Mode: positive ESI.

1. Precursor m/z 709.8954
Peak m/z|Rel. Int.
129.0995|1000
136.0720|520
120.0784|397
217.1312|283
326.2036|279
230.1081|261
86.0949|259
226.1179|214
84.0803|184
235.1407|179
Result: Fragments with one fitting formula: 84.0803 C5H10N+. Commonly read as 84.0803 (lysine or pipecolate immonium), though other structures fit. Elutes at 276 s.

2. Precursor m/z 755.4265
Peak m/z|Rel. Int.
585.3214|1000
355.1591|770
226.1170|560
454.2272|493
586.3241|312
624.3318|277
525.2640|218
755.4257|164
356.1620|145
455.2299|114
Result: Ion C34H59N8O11+, likely [M+H]+ of C34H58N8O11; structure open. This scan alone may not settle the call. Elutes at 242 s.

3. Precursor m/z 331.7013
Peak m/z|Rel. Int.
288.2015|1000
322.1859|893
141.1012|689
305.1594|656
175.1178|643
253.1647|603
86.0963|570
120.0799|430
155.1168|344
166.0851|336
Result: Fragments with one fitting formula: 86.0963 C5H12N+. Commonly read as 86.0963 (leucine or isoleucine immonium), though other structures fit. Elutes at 237 s.

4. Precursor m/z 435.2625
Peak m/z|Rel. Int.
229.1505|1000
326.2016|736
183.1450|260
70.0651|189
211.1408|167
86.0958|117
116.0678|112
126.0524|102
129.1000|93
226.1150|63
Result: Fragments with one fitting formula: 86.0958 C5H12N+, 70.0651 C4H8N+. Commonly read as 70.0651 (proline immonium), though other structures fit. Elutes at 228 s.

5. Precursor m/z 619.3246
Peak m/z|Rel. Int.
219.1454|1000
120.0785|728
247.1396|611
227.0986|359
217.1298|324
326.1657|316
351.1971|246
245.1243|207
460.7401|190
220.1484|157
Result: Ion formula probably C33H43N6O6+. Elutes at 269 s.

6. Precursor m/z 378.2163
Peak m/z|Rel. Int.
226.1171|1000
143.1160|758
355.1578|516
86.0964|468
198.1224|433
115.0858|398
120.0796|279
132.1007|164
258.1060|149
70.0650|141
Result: Fragments with one fitting formula: 115.0858 C5H11N2O+, 86.0964 C5H12N+, 70.0650 C4H8N+. Commonly read as 86.0964 (leucine or isoleucine immonium), though other structures fit. Elutes at 242 s.

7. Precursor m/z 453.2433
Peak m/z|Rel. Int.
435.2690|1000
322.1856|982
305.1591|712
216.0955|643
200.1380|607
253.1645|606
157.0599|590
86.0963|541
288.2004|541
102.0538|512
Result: Fragments with one fitting formula: 157.0599 C6H9N2O3+, 102.0538 C4H8NO2+, 86.0963 C5H12N+. Commonly read as 86.0963 (leucine or isoleucine immonium), though other structures fit. Elutes at 242 s.

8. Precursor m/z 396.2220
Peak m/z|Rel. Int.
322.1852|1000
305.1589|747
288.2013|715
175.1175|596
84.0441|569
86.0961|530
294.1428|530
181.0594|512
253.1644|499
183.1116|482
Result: Losses from the precursor: C3H9NO2 to 305.1589. Fragments with one fitting formula: 86.0961 C5H12N+, 84.0441 C4H6NO+. Commonly read as 86.0961 (leucine or isoleucine immonium), 84.0441 (glutamate or glutamine fragment), though other structures fit. Elutes at 241 s.

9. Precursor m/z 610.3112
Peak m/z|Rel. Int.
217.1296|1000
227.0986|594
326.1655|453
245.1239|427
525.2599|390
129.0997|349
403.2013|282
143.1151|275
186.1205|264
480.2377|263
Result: Unknown. Elutes at 253 s.

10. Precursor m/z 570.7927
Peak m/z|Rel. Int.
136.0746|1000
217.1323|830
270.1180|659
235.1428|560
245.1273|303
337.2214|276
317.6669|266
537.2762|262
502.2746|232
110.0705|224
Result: Fragments with one fitting formula: 110.0705 C5H8N3+. Commonly read as 110.0705 (histidine immonium), though other structures fit. Elutes at 237 s.

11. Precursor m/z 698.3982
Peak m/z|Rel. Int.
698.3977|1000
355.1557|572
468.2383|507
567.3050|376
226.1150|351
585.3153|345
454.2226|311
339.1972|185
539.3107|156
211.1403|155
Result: Tentative formulas, best first: C36H57N3NaO9+ (score 0.11, explains 97%). Elutes at 232 s.

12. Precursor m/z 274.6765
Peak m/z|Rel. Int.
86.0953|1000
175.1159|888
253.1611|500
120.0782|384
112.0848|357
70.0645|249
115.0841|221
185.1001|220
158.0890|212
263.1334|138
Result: Fragments with one fitting formula: 70.0645 C4H8N+. Commonly read as 70.0645 (proline immonium), though other structures fit. Elutes at 227 s.

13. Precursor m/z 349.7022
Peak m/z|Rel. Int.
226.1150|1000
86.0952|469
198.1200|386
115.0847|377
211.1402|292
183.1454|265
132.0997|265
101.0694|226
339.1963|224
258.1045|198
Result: Fragments with one fitting formula: 86.0952 C5H12N+. Commonly read as 86.0952 (leucine or isoleucine immonium), though other structures fit. Elutes at 232 s.

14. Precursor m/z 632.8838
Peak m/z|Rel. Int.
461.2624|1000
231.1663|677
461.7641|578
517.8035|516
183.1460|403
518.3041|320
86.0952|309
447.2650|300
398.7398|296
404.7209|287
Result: Fragments with one fitting formula: 86.0952 C5H12N+. Commonly read as 86.0952 (leucine or isoleucine immonium), though other structures fit. Elutes at 283 s.

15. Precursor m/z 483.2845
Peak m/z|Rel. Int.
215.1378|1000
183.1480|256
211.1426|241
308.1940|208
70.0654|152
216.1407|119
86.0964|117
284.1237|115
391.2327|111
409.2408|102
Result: Fragments with one fitting formula: 86.0964 C5H12N+, 70.0654 C4H8N+. Commonly read as 70.0654 (proline immonium), though other structures fit. Elutes at 239 s.

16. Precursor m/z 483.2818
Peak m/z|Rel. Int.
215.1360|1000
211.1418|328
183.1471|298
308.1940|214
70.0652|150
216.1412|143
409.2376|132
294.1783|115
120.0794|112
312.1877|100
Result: Fragments with one fitting formula: 70.0652 C4H8N+. Commonly read as 70.0652 (proline immonium), though other structures fit. Elutes at 244 s.

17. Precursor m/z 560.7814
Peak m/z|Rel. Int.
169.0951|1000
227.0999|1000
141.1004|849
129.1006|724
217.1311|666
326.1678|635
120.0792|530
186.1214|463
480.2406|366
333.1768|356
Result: Unknown. Elutes at 243 s.

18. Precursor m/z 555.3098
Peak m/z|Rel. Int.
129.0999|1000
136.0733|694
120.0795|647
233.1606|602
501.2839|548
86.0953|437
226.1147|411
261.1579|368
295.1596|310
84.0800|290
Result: Fragments with one fitting formula: 86.0953 C5H12N+, 84.0800 C5H10N+. Commonly read as 86.0953 (leucine or isoleucine immonium), 84.0800 (lysine or pipecolate immonium), though other structures fit. Elutes at 266 s.

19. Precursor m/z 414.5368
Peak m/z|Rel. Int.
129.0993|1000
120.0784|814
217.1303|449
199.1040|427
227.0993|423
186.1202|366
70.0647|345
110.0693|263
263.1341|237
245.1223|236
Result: Fragments with one fitting formula: 70.0647 C4H8N+. Commonly read as 70.0647 (proline immonium), though other structures fit. Elutes at 229 s.

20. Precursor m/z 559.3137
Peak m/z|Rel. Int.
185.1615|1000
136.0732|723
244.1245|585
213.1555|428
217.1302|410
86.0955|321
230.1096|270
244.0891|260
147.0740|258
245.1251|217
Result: Fragments with one fitting formula: 86.0955 C5H12N+. Commonly read as 86.0955 (leucine or isoleucine immonium), though other structures fit. Elutes at 259 s.

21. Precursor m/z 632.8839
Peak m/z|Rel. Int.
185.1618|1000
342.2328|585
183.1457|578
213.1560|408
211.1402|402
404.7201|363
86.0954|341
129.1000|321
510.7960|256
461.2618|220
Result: Fragments with one fitting formula: 86.0954 C5H12N+. Commonly read as 86.0954 (leucine or isoleucine immonium), though other structures fit. Elutes at 280 s.

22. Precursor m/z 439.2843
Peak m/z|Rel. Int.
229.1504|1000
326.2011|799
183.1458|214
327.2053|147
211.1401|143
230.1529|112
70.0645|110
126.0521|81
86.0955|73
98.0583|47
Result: Fragments with one fitting formula: 86.0955 C5H12N+, 70.0645 C4H8N+. Elutes at 228 s.

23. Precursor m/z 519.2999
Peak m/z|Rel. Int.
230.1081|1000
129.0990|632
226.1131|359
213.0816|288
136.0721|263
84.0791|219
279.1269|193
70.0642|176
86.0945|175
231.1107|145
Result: Fragments with one fitting formula: 70.0642 C4H8N+. Commonly read as 70.0642 (proline immonium), though other structures fit. Elutes at 224 s.

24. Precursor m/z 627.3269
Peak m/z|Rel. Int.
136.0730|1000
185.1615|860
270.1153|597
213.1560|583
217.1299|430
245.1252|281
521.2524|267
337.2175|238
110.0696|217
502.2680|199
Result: Peaks explained: 521.2524 C27H33N6O5+, 217.1299 C8H17N4O3+. Ion C30H43N8O7+, likely [M+H]+ of C30H42N8O7; structure open. Elutes at 253 s.

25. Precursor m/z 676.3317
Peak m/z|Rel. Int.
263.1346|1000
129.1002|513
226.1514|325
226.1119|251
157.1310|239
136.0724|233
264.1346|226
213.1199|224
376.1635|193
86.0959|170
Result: Fragments with one fitting formula: 86.0959 C5H12N+. Commonly read as 86.0959 (leucine or isoleucine immonium), though other structures fit. Elutes at 267 s.

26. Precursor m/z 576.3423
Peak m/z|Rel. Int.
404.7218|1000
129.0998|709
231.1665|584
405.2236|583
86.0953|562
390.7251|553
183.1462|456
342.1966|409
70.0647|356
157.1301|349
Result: Fragments with one fitting formula: 86.0953 C5H12N+, 70.0647 C4H8N+. Commonly read as 86.0953 (leucine or isoleucine immonium), 70.0647 (proline immonium), though other structures fit. Elutes at 274 s.

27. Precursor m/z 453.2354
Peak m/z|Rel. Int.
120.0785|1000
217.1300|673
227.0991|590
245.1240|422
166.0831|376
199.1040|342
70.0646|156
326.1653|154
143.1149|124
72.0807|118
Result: Fragments with one fitting formula: 72.0807 C4H10N+, 70.0646 C4H8N+. Commonly read as 70.0646 (proline immonium), though other structures fit. Elutes at 278 s.

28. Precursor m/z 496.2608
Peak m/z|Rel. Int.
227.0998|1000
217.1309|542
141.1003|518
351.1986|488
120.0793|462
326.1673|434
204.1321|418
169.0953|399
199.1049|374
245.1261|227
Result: No confident match or formula. Elutes at 244 s.

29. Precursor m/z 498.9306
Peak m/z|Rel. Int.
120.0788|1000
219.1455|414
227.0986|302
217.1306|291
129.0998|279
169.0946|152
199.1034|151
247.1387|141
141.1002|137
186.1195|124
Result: No confident match or formula. Elutes at 258 s.

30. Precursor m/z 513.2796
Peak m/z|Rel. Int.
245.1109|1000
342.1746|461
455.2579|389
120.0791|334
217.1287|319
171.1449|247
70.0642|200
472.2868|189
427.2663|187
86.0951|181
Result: Fragments with one fitting formula: 70.0642 C4H8N+. Commonly read as 70.0642 (proline immonium), though other structures fit. Elutes at 261 s.

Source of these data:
Source given for the study: food metagenome
MS platform: maXis
Method: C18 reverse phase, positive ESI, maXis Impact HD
Material: food
Extract: ethanol-water
Dataset: GFOP - Food - Plate1-26;28
Keywords: Food, Global FoodOmics, GFOP, Beverage
